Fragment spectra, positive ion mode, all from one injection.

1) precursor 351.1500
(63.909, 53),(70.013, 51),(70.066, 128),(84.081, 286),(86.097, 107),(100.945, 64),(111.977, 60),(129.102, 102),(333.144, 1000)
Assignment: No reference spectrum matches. No confident formula. Small ions: 129.102 C6H13N2O+, 86.097 C5H12N+, 84.081 C5H10N+, 70.066 C4H8N+. Commonly read as 84.081 (lysine or pipecolate immonium), though other structures fit. Retention 0.5 min.

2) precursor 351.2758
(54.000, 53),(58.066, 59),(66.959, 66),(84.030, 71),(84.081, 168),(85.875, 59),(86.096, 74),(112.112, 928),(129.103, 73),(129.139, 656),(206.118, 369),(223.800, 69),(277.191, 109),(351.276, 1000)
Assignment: Likely formula C19H34N4O2 ([M+H]+, ion C19H35N4O2+). Likely class: Phenols. Retention 2.6 min.
Possible structures for C19H34N4O2 [M+H]+ (probability): NCCCNCCCCNCCCNC(=O)CCc1ccc(O)cc1, p=45% | NCCCNCCCCNCCCNC(=O)CCc1ccccc1O, p=6% | NCCCNCCCCNCCCNC(=O)CCc1cccc(O)c1, p=5% | something else, p=44%

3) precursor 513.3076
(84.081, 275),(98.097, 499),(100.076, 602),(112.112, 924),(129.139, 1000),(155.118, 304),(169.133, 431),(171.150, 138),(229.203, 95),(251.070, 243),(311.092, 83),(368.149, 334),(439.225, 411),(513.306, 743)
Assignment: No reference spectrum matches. No confident formula. Small ions: 169.133 C9H17N2O+, 129.139 C7H17N2+, 112.112 C7H14N+, 100.076 C5H10NO+, 98.097 C6H12N+. Retention 1.0 min.

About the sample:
Sample origin: Rattus
MS platform: Q Exactive
Preparation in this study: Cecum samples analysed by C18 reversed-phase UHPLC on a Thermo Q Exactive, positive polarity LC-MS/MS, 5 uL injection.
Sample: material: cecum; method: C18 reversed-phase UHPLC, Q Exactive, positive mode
Title: SEED - Rat Cecum
